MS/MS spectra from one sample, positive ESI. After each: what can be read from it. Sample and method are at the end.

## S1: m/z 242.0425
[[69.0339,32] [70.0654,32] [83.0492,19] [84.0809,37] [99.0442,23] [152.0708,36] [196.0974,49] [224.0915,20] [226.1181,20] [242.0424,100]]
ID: Ion formula probably C11H9NNaO4+. Another ion of the same compound would help confirm this. RT 0.3 min.

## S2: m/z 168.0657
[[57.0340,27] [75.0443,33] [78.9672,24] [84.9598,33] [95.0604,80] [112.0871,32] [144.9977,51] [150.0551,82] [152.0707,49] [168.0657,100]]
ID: Losses from the precursor: H2O to 150.0551. C8H10NO3+; most likely C8H9NO3 as [M+H]+. No structure assigned. RT 0.3 min.

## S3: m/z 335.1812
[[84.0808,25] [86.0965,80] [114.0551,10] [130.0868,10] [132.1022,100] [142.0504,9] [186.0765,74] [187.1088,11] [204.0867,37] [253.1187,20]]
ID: Losses from the precursor: C8H13NO5 to 132.1022. Ion formula probably C14H27N2O7+. Another ion of the same compound would help confirm this. RT 0.4 min.
